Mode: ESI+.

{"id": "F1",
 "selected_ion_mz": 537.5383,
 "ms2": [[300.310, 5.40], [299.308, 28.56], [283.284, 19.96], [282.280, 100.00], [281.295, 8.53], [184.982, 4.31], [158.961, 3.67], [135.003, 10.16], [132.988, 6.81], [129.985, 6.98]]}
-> Tentative composition C34H69N2O2+. A better scan would help confirm this. (p = 0.85). Eluted at 690 s.
Fragment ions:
- 281.295 C18H37N2+
- 282.280 C18H36NO+
Possible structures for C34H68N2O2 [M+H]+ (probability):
- N-[2-(hexadecanoylamino)ethyl]hexadecanamide, CCCCCCCCCCCCCCCC(=O)NCCNC(=O)CCCCCCCCCCCCCCC, p=0.28
- 2-hexyl-N-[2-(2-hexyldecanoylamino)ethyl]decanamide, CCCCCCCCC(CCCCCC)C(=O)NCCNC(=O)C(CCCCCC)CCCCCCCC, p=0.05
- something else, p=0.67

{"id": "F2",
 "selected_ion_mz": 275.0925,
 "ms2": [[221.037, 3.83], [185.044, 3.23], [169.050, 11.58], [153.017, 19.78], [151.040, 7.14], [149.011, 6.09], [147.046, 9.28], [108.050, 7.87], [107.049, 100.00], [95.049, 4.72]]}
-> Formula: undetermined. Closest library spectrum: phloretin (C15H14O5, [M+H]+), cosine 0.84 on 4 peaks; too weak to name it. Eluted at 261 s.

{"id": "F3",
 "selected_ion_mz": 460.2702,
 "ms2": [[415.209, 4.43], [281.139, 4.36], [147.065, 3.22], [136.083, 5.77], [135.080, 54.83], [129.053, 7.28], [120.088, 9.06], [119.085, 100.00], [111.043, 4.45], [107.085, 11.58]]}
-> Small ions: 119.085 C9H11+, 107.085 C8H11+. Formula: undetermined. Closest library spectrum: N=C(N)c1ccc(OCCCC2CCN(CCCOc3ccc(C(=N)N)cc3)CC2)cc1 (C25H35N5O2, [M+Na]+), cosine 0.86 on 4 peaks; too weak to name it. Eluted at 349 s.

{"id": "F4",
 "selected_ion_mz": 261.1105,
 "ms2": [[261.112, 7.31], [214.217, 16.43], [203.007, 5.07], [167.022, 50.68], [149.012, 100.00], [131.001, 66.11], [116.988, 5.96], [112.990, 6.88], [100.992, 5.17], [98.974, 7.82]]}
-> Reads as calcium adduct ion (CaC7H22N2O4Na+). (p = 0.60). Eluted at 277 s.

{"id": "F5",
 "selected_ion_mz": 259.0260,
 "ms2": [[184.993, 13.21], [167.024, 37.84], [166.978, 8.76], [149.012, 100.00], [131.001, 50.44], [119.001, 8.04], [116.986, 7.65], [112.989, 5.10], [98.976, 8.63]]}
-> Likely metal adduct ion. (p = 0.82). Eluted at 421 s.

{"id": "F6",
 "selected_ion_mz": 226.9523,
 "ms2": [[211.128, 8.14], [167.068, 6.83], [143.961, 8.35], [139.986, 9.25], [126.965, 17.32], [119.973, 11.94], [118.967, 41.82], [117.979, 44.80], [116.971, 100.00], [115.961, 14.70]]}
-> Likely inorganic or metal-containing ion. (p = 0.80). Eluted at 656 s.

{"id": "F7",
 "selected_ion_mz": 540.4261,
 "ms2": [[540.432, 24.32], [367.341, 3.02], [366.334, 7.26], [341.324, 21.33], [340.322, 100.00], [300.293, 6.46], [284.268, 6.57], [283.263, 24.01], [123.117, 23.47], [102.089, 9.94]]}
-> Likely formula C31H57NO6 ([M+H]+, ion C31H58NO6+). Likely class: Fatty Acyls. (p = 0.81). Eluted at 442 s.
Fragment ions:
- 123.117 C9H15+
- 283.263 C18H35O2+
- 340.322 C21H42NO2+
- 540.432 precursor
Possible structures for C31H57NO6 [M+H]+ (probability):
- CCCCCCCCCCCCCCCC(=O)OCCN1C(C)(C)CC(OC(=O)CCC(=O)O)CC1(C)C (in silico), p=0.23
- something else, p=0.77

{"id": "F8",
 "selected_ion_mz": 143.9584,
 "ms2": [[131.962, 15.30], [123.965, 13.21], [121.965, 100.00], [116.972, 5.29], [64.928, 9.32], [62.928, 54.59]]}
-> Likely inorganic or metal-containing ion. (p = 0.80). Eluted at 703 s.

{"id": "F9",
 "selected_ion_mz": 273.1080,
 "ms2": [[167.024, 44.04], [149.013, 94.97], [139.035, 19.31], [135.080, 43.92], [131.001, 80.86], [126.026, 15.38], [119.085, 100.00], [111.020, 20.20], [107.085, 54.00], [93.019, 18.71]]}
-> Small ions: 119.085 C9H11+, 107.085 C8H11+. Formula: undetermined. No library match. Eluted at 348 s.

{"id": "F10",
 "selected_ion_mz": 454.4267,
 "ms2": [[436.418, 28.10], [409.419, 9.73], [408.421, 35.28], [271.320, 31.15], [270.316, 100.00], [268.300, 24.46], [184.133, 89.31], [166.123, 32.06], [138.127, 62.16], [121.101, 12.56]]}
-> Tentatively 10-(octadecylamino)-10-oxodecanoic acid, CCCCCCCCCCCCCCCCCCNC(=O)CCCCCCCCC(=O)O or a related isomer (C28H55NO3, [M+H]+). Likely class: Fatty Acyls. (p = 0.69). Eluted at 556 s.
Fragment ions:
- 121.101 C9H13+
- 138.127 C9H16N+
- 166.123 C10H16NO+
- 184.133 C10H18NO2+
- 268.300 C18H38N+ (C10H18O3 lost)
- 270.316 C18H40N+ (C10H16O3 lost)
- 408.421 C27H54NO+ (CH2O2 lost)
Possible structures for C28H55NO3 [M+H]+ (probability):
- 10-(octadecylamino)-10-oxodecanoic acid, CCCCCCCCCCCCCCCCCCNC(=O)CCCCCCCCC(=O)O, p=0.69
- something else, p=0.31

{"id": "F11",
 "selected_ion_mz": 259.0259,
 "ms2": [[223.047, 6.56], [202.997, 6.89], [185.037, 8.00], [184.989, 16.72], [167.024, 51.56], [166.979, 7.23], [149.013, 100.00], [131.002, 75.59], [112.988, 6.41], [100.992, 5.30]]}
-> Likely metal adduct ion. (p = 0.82). Eluted at 245 s.

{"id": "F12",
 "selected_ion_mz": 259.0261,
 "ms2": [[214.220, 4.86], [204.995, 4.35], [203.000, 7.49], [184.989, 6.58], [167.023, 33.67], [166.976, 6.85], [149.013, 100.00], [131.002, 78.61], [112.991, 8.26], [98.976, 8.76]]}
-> Likely metal adduct ion. (p = 0.82). Eluted at 277 s.

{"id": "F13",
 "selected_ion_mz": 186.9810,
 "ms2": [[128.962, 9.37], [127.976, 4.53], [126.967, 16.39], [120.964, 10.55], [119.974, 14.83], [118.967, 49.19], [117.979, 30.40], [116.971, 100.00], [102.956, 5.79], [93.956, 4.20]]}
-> Likely inorganic or metal-containing ion. (p = 0.80). Eluted at 643 s.

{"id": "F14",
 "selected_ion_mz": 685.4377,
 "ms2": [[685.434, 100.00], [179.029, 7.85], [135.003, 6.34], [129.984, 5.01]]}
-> Tentative composition C42H63NaO4P+. This ion alone may not settle the call. Eluted at 681 s.

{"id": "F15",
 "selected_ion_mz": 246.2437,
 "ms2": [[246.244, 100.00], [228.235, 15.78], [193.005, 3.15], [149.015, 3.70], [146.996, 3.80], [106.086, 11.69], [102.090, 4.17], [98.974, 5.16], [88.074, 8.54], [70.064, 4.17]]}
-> The ion is C14H32NO2+. A better scan would help confirm this. Eluted at 272 s.

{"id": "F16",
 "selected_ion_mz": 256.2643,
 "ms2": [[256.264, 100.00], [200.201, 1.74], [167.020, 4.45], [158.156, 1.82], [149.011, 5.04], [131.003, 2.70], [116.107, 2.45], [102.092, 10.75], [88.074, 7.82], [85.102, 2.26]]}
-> Likely formula C16H33NO ([M+H]+, ion C16H34NO+). Eluted at 469 s.

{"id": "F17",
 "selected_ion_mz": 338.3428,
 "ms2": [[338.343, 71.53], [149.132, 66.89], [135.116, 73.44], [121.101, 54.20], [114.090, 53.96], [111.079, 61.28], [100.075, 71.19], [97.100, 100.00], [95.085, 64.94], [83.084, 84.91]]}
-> The ion is C22H44NO+. Likely class: Fatty Acyls. (p = 1.00). Eluted at 556 s.
Fragment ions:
- 95.085 C7H11+
- 100.075 C5H10NO+
- 111.079 C7H11O+
- 121.101 C9H13+
- 135.116 C10H15+
- 149.132 C11H17+ (C11H27NO lost)
- 338.343 precursor

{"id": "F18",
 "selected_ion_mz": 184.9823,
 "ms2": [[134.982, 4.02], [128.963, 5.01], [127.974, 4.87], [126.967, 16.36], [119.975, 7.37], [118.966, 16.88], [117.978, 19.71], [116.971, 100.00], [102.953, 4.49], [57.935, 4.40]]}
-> Likely inorganic or metal-containing ion. (p = 0.80). Eluted at 700 s.

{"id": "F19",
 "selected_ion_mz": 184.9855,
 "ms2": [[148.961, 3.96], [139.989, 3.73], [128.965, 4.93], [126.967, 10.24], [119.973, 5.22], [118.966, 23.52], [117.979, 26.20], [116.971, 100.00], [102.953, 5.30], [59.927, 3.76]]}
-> Likely inorganic or metal-containing ion. (p = 0.80). Eluted at 623 s.

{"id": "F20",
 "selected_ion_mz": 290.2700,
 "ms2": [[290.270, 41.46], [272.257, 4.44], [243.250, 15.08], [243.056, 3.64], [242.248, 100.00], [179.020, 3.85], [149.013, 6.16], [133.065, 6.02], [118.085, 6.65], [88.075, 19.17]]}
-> Likely formula C16H35NO3 ([M+H]+, ion C16H36NO3+). Likely class: Organonitrogen compounds. (p = 0.80). Eluted at 318 s.
Fragment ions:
- 118.085 C5H12NO2+ (C11H24O lost)
- 242.248 C15H32NO+ (CH4O2 lost)
- 272.257 C16H34NO2+ (H2O lost)
- 290.270 precursor
Possible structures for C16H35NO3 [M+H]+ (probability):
- N,N-bis(2-hydroxyethyl)dodecan-1-amine oxide, CCCCCCCCCCCC[N+]([O-])(CCO)CCO, p=0.46
- something else, p=0.54

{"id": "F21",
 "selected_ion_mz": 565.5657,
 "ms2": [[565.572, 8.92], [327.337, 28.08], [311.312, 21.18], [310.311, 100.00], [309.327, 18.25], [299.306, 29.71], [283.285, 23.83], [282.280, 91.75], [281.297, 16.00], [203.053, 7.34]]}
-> Likely N-[2-(hexadecanoylamino)ethyl]octadecanamide, CCCCCCCCCCCCCCCCCC(=O)NCCNC(=O)CCCCCCCCCCCCCCC or a close isomer (C36H72N2O2, [M+H]+). (p = 0.73). Eluted at 590 s.
Fragment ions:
- 282.280 C18H36NO+
- 299.306 C18H39N2O+
- 309.327 C20H41N2+
- 310.311 C20H40NO+
- 327.337 C20H43N2O+
- 565.572 precursor
Possible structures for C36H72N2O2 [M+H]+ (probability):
- N-[2-(hexadecanoylamino)ethyl]octadecanamide, CCCCCCCCCCCCCCCCCC(=O)NCCNC(=O)CCCCCCCCCCCCCCC, p=0.73
- something else, p=0.27

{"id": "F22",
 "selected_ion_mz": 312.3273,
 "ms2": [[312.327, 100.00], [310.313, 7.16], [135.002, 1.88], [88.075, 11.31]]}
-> The ion is C20H42NO+. A better scan would help confirm this. Eluted at 536 s.

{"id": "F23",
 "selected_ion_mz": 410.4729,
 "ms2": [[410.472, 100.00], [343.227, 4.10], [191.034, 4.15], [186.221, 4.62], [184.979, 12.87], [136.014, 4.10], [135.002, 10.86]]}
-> Tentative composition C28H60N+. Eluted at 701 s.

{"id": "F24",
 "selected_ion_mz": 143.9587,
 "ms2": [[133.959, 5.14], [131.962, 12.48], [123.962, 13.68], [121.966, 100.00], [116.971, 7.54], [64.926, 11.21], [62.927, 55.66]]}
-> Likely inorganic or metal-containing ion. (p = 0.80). Eluted at 667 s.

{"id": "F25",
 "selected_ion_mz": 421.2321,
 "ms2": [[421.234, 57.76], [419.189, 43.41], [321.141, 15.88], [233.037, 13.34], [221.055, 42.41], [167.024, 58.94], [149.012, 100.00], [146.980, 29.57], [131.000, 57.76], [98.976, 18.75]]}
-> The ion is C18H39NaO7P+. A better scan would help confirm this. Eluted at 411 s.

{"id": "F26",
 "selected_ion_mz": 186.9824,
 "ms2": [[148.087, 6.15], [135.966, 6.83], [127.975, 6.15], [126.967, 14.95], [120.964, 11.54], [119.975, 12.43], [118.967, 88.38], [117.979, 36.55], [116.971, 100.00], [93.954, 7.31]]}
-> Likely inorganic or metal-containing ion. (p = 0.80). Eluted at 605 s.

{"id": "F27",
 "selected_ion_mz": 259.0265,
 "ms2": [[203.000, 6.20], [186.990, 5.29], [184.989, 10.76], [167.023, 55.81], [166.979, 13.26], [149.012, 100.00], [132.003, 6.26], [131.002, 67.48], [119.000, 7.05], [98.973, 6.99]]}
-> Likely metal adduct ion. (p = 0.82). Eluted at 325 s.

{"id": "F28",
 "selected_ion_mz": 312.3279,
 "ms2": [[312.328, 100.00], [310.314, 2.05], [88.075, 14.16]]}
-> Tentative composition C20H42NO+. (p = 0.69). Eluted at 535 s.
Fragment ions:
- 88.075 C4H10NO+
- 312.328 precursor
Possible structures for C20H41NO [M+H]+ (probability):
- 4-hexadecylmorpholine, CCCCCCCCCCCCCCCCN1CCOCC1, p=0.14
- something else, p=0.86

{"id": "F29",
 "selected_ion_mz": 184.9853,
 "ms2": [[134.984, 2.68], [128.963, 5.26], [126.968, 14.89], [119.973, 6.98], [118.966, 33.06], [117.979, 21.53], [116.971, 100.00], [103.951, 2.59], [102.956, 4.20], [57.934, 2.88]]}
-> Likely inorganic or metal-containing ion. (p = 0.80). Eluted at 651 s.

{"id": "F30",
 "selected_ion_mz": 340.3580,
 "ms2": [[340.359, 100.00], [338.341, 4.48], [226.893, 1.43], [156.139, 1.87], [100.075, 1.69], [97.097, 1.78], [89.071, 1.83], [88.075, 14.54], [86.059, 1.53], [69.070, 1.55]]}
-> The ion is C22H46NO+. A better scan would help confirm this. Eluted at 572 s.

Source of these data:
Source given for the study: food metagenome
MS platform: maXis
Sample: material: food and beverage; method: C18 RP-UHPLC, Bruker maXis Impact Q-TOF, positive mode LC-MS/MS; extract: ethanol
Project: Global Foodomics dataset 3500
